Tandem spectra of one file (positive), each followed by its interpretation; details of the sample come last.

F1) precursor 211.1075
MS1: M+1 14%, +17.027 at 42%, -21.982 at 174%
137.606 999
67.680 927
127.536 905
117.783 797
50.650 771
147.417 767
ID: Composition C10H15N2O3+; not identified further. A better scan would help confirm this. Much of the strong signal is not assigned to this ion. tR 5.7 min. CE 50.

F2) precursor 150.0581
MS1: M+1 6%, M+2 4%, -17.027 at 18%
56.049 999 C3H6N+ (C2H6O2S lost)
61.010 659 C2H5S+ (C3H7NO2 lost)
ID: [M+H]+ of C5H11NO2S; probably Methionine, CSCCC(N)C(=O)O or a near isomer. (p = 0.72). tR 5.5 min. CE 50.
Chance of each structure for C5H11NO2S [M+H]+: Methionine, CSCCC(N)C(=O)O: 0.46 | something else: 0.54

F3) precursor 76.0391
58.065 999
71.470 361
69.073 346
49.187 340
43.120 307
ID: Tentative composition C2H6NO2+. A better scan would help confirm this. Much of the strong signal is not assigned to this ion. tR 5.6 min. CE 50.

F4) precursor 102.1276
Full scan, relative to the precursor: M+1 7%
102.128 999 C6H16N+ precursor
60.081 644 C3H10N+ (C3H6 lost)
46.761 239
41.267 229
ID: Composition C6H16N+; not identified further. A better scan would help confirm this. (p = 0.98). tR 5.9 min. CE 50.

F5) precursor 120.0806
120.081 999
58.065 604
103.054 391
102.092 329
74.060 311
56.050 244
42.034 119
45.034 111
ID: Composition C8H10N+; not identified further. A better scan would help confirm this. The spectrum may be mixed. tR 5.5 min. CE 50.

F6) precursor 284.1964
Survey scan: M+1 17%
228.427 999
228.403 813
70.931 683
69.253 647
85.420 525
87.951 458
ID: Tentative composition C14H26N3O3+. Another ion of the same compound would help confirm this. Much of the strong signal is not assigned to this ion. tR 5.8 min. CE 50.

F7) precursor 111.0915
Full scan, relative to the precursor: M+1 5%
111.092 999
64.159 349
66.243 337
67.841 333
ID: Tentative composition C6H11N2+. Another ion of the same compound would help confirm this. tR 5.5 min. CE 50.

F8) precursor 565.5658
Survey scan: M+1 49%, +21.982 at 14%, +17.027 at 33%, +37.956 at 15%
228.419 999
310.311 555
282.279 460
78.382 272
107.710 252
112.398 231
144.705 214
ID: Composition C36H73N2O2+; not identified further. Much of the strong signal is not assigned to this ion. tR 6.0 min. CE 50.

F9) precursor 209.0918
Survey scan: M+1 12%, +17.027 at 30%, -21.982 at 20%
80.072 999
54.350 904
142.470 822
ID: Composition C10H13N2O3+; not identified further. A better scan would help confirm this. tR 6.0 min. CE 50.

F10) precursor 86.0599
44.049 999 C2H6N+ (C2H2O lost)
69.070 509
86.060 360 C4H8NO+ precursor
41.039 307 C3H5+ (CH3NO lost)
ID: Likely formula C4H7NO ([M+H]+, ion C4H8NO+). (p = 0.85) The spectrum may be mixed. tR 5.9 min. CE 50.

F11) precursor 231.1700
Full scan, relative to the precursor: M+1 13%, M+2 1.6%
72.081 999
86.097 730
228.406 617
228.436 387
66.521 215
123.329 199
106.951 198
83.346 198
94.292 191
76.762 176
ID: Composition C11H23N2O3+; not identified further. Much of the strong signal is not assigned to this ion. tR 5.8 min. CE 50.

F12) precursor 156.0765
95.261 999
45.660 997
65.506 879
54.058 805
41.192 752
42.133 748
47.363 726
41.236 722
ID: Composition C6H10N3O2+; not identified further. A better scan would help confirm this. Much of the strong signal is not assigned to this ion. The spectrum may be mixed. tR 5.5 min. CE 50.

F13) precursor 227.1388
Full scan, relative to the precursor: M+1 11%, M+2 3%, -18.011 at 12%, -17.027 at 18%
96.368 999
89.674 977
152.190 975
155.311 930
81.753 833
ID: Composition C11H19N2O3+; not identified further. A better scan would help confirm this. Much of the strong signal is not assigned to this ion. tR 6.0 min. CE 50.

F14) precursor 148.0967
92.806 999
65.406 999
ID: Composition C6H14NO3+; not identified further. Another ion of the same compound would help confirm this. Much of the strong signal is not assigned to this ion. The spectrum may be mixed. tR 5.5 min. CE 50.

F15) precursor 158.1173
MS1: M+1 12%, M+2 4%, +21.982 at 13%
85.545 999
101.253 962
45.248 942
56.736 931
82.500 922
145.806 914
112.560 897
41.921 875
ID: Composition C8H16NO2+; not identified further. A better scan would help confirm this. Much of the strong signal is not assigned to this ion. tR 6.0 min. CE 50.

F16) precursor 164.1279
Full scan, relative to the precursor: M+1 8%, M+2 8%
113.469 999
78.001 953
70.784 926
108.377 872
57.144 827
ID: Composition C7H18NO3+; not identified further. A better scan would help confirm this. Much of the strong signal is not assigned to this ion. tR 5.7 min. CE 50.

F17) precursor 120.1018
103.054 999
120.102 771 C5H14NO2+ precursor
58.065 758 C3H8N+ (C2H6O2 lost)
102.091 594 C5H12NO+ (H2O lost)
74.060 577 C3H8NO+ (C2H6O lost)
56.049 540 C3H6N+ (C2H8O2 lost)
91.054 229
91.065 208
118.016 197
ID: Likely formula C5H13NO2 ([M+H]+, ion C5H14NO2+). (p = 0.80) The spectrum may be mixed. tR 5.5 min. CE 50.
Chance of each structure for C5H13NO2 [M+H]+: 3-(2-hydroxyethylamino)propan-1-ol, OCCCNCCO: 0.15 | something else: 0.85

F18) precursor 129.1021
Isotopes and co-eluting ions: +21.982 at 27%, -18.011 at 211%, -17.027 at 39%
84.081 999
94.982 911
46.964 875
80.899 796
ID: Likely formula C6H12N2O ([M+H]+, ion C6H13N2O+). Much of the strong signal is not assigned to this ion. tR 5.6 min. CE 50.

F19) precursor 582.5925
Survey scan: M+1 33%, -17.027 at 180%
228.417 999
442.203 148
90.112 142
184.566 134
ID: Tentative composition C36H76N3O2+. Another ion of the same compound would help confirm this. Much of the strong signal is not assigned to this ion. tR 5.7 min. CE 50.

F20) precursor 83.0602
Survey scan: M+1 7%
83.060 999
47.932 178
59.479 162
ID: Composition C4H7N2+; not identified further. A better scan would help confirm this. tR 6.0 min. CE 50.

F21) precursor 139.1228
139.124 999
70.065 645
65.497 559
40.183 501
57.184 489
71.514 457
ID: Composition C8H15N2+; not identified further. Another ion of the same compound would help confirm this. Much of the strong signal is not assigned to this ion. The spectrum may be mixed. tR 5.7 min. CE 50.

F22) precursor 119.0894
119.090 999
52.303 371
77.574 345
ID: Tentative composition C5H12NO2+. The selected precursor is its M+1 isotope peak. The spectrum may be mixed. tR 5.6 min. CE 50.

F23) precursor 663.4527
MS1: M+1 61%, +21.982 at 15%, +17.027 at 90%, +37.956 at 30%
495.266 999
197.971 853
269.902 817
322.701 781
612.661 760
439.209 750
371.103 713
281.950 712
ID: Tentative composition C42H64O4P+. A better scan would help confirm this. Much of the strong signal is not assigned to this ion. tR 5.7 min. CE 50.

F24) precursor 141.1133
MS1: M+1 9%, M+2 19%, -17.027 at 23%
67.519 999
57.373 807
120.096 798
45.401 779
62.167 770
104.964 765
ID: Composition C6H13N4+; not identified further. A better scan would help confirm this. Much of the strong signal is not assigned to this ion. tR 5.7 min. CE 50.

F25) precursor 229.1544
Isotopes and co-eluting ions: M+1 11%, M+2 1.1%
70.065 999 C4H8N+ (C7H13NO3 lost)
50.637 93
187.681 83
53.375 79
86.945 74
212.136 74
ID: Tentative composition C11H21N2O3+. (p = 0.84). tR 5.5 min. CE 50.

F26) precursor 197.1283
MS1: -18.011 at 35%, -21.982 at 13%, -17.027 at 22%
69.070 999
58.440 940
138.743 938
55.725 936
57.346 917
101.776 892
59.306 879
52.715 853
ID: Tentative composition C10H17N2O2+. Another ion of the same compound would help confirm this. Much of the strong signal is not assigned to this ion. tR 5.9 min. CE 50.

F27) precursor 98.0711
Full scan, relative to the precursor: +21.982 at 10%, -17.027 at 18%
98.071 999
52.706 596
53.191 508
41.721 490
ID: Tentative composition C4H8N3+. Another ion of the same compound would help confirm this. Much of the strong signal is not assigned to this ion. tR 5.7 min. CE 50.

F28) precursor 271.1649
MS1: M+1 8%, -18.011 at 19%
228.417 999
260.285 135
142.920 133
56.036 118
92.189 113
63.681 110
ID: Tentative composition C13H23N2O4+. Another ion of the same compound would help confirm this. Much of the strong signal is not assigned to this ion. tR 5.8 min. CE 50.

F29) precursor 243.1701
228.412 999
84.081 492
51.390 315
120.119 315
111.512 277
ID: Composition C12H23N2O3+; not identified further. A better scan would help confirm this. Much of the strong signal is not assigned to this ion. The spectrum may be mixed. tR 5.4 min. CE 50.

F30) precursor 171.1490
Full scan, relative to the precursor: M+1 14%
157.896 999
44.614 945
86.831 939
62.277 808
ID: Tentative composition C9H19N2O+. A better scan would help confirm this. Much of the strong signal is not assigned to this ion. tR 6.0 min. CE 50.

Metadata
Acquired on: Thermo Orbitrap Exploris 240
Run type: blank
This injection: material: Bacterial cells
Title: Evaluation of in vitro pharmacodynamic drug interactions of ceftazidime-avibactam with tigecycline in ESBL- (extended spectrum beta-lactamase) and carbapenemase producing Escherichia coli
